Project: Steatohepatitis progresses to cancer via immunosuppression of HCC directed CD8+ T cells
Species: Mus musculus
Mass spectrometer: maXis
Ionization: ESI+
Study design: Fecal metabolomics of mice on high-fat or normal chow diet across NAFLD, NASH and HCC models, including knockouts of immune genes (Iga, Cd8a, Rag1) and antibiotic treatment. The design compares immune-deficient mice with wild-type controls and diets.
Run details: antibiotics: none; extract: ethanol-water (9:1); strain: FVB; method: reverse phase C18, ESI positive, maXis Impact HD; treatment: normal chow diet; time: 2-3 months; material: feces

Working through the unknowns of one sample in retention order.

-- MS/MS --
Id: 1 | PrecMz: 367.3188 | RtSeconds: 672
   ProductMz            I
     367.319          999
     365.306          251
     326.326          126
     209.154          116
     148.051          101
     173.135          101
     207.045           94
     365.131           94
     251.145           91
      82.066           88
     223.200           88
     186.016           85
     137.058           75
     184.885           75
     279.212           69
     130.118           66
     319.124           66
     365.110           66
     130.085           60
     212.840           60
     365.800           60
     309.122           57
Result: Ion formula probably C21H44NaO3+. A better scan would help confirm this.

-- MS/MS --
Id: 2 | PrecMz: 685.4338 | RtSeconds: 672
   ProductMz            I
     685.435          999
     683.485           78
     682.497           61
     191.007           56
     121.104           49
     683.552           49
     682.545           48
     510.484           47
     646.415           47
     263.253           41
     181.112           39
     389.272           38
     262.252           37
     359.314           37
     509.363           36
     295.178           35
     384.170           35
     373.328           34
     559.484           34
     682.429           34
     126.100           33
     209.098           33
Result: The ion is C42H63NaO4P+. This ion alone may not settle the call.

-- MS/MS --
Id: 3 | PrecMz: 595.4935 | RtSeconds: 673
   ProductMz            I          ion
     577.483          999  C36H65O5+
     279.232          472  C18H31O2+
     578.482          431
     559.474          376  C36H63O4+
     595.489          295 C36H67O6+ precursor
     145.085          280   C7H13O3+
     297.244          271  C18H33O3+
     593.463          235
     281.248          175  C18H33O2+
     560.470          175
     579.491          163
     261.222          149   C18H29O+
     593.391          136
     541.467          129
     592.483          127
     107.086          110     C8H11+
     135.114          106
     191.137          105
     139.116          103
     578.429          101
      81.071          100
     298.251          100
Result: Ion formula probably C36H67O6+. A better scan would help confirm this.

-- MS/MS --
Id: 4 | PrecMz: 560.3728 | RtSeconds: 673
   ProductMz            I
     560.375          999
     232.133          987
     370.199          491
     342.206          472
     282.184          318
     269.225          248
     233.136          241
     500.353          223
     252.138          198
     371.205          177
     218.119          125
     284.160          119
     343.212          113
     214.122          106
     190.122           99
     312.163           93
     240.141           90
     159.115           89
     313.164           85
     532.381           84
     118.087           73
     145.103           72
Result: Losses from the precursor: C2H4O2 to 500.353. Small ions: 118.087 C5H12NO2+.

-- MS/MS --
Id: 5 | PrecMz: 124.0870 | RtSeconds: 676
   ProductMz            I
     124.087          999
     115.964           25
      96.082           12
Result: Ion formula probably C6H10N3+. A better scan would help confirm this.

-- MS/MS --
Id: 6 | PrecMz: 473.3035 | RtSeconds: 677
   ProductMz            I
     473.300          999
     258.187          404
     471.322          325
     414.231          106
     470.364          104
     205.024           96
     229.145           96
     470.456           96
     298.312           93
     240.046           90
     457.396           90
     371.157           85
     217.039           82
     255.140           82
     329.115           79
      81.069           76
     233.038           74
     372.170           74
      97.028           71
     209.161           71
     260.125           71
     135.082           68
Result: Losses from the precursor: C3H9N to 414.231.

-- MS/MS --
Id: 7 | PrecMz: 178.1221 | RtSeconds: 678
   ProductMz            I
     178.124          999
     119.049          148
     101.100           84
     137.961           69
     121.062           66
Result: The ion is C11H16NO+.

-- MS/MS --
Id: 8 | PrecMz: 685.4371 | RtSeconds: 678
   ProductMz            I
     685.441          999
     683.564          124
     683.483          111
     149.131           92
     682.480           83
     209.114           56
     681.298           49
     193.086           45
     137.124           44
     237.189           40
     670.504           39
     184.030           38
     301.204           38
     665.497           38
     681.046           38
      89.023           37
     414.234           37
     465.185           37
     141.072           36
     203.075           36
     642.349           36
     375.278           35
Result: Small ions: 89.023 C3H5O3+.

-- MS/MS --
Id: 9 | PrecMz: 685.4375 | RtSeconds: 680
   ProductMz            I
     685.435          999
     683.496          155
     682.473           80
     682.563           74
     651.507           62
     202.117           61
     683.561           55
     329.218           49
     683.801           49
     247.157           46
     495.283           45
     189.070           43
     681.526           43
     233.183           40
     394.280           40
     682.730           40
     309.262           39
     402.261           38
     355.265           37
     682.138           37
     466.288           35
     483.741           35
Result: Ion formula probably C42H63NaO4P+. This ion alone may not settle the call.

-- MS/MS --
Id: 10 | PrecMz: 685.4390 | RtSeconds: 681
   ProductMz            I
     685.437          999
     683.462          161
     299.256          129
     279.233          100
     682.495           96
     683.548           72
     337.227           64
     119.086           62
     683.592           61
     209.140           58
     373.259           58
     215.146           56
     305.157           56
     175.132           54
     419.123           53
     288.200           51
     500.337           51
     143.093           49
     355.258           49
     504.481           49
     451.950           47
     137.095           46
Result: Small ions: 119.086 C9H11+.

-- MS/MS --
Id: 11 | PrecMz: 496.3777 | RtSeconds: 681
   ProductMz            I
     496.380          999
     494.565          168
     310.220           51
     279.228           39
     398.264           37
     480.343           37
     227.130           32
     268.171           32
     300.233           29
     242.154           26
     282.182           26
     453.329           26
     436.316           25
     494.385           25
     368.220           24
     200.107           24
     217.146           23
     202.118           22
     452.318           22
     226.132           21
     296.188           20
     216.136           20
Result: Ion formula probably C32H50NO3+.

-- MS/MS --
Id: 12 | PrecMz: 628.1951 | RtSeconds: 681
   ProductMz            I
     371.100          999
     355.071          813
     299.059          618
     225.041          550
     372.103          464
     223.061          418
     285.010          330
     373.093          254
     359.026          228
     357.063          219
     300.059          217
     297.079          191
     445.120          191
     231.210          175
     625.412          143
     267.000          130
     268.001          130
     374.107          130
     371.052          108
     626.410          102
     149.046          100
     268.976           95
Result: Reads as siloxane background ion.

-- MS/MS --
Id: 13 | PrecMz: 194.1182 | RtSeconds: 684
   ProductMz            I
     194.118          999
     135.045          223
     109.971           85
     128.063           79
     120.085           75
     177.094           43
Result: The ion is C11H16NO2+. A better scan would help confirm this.

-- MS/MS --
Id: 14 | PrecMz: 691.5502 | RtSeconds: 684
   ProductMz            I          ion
     355.262          999  C24H35O2+
     356.265          278
     373.276          187
     637.520          148  C42H69O4+
     655.532          120  C42H71O5+
     638.525          106 C42H70O4+•
     689.498          105
     159.116           97    C12H15+
     689.542           72
     319.248           67  C17H35O5+
     688.563           62
     161.132           55    C12H17+
     357.270           54
     688.510           54
     199.149           52    C15H19+
     147.118           51
     337.246           48
     145.101           44    C11H13+
     656.527           40
     689.436           37
     254.201           35
     247.165           33
Result: Ion formula probably C42H75O7+. A better scan would help confirm this.

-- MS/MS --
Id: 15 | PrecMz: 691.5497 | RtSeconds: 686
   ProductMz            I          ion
     355.263          999  C24H35O2+
     356.267          239
     637.517          144  C42H69O4+
     337.256          114
     373.270          108
     638.523           79
     655.526           64
     245.151           46
     283.264           46  C18H35O2+
     357.268           46
     161.130           40
     213.163           38
     247.167           35
     159.115           35
     338.253           33
     374.276           33
     689.567           31
Result: Ion formula probably C42H75O7+. A better scan would help confirm this.

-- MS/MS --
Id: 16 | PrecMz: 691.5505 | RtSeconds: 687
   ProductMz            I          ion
     355.262          999  C24H35O2+
     356.271          259 C24H36O2+•
     373.275          163  C24H37O3+
     638.523          123
     637.519          112  C42H69O4+
     655.527          106  C42H71O5+
     245.152           72
     213.164           71    C16H21+
     337.253           71   C24H33O+
     656.533           70
     374.281           54
     283.260           49
     689.530           48
     159.120           47
     273.179           47
     688.560           42
     161.131           38
     409.252           37
     227.143           35
     195.138           32
     221.149           31
     227.178           30
Result: Likely formula C42H74O7 ([M+H]+, ion C42H75O7+).
Ranked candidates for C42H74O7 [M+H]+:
CCCCCCC(O)CCCCCCCCCCC(=O)OC1CCC2(C)C(C1)CC(O)C1C2CC(O)C2(C)C(C(C)CCC(=O)O)CCC12 (in silico) (0.13)
CC(CCC(=O)OCCCCCCCCCCCCCCCCCC(=O)O)C1CCC2C3C(O)CC4CC(O)CCC4(C)C3CC(O)C12C (in silico) (0.06)
something else (0.81)

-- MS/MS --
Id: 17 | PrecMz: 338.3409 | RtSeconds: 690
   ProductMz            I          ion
     338.341          999 C22H44NO+ precursor
     321.314          120   C22H41O+
      83.087           41
     303.301           36
      97.102           32     C7H13+
     322.318           26
     100.077           25   C5H10NO+
     149.132           24    C11H17+
     135.118           20
     240.233           19  C15H30NO+
     128.107           19   C7H14NO+
      81.072           18
     109.102           17     C8H13+
     114.092           17   C6H12NO+
     111.118           17     C8H15+
     212.201           17  C13H26NO+
     198.185           16  C12H24NO+
      95.086           16     C7H11+
     142.121           15
     121.102           12     C9H13+
     254.247           11  C16H32NO+
     268.263           11  C17H34NO+
Result: A weak lead: FA 22:1 amide, C22H43NO, [M+H]+.

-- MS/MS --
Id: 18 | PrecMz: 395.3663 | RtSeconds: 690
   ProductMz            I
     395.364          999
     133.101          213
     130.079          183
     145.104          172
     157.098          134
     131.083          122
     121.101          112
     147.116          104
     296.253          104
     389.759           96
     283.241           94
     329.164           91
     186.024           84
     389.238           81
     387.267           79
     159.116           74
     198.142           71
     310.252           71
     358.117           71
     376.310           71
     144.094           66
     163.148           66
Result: Small ions: 163.148 C12H19+, 133.101 C10H13+, 121.101 C9H13+.

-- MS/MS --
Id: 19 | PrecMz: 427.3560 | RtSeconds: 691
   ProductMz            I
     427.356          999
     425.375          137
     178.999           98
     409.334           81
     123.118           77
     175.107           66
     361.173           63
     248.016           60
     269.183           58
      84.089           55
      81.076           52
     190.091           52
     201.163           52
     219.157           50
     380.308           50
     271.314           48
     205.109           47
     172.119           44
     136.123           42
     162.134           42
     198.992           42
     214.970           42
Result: The ion is C29H47O2+. A better scan would help confirm this.

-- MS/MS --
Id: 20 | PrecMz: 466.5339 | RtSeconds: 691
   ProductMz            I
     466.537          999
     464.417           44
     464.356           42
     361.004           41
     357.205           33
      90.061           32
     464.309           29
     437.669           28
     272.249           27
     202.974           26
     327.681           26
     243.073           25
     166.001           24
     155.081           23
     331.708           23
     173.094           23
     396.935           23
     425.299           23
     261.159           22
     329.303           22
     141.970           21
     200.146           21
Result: Ion formula probably C32H68N+.

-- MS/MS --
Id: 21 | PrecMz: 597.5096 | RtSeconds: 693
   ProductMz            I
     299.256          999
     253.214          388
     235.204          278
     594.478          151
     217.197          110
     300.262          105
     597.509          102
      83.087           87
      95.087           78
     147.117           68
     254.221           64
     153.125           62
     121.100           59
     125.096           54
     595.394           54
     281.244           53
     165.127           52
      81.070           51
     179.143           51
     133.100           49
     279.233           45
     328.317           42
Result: Ion formula probably C36H69O6+. A better scan would help confirm this.

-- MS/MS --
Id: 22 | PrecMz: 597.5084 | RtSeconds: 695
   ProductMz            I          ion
     299.257          999  C18H35O3+
     253.217          195  C16H29O2+
     300.261          158
     235.207          144
     217.194          106    C16H25+
     597.510           92 C36H69O6+ precursor
     281.246           59
     135.117           50    C10H15+
     121.101           43     C9H13+
     125.098           36
     125.133           33
     236.210           33
Result: Ion formula probably C36H69O6+.
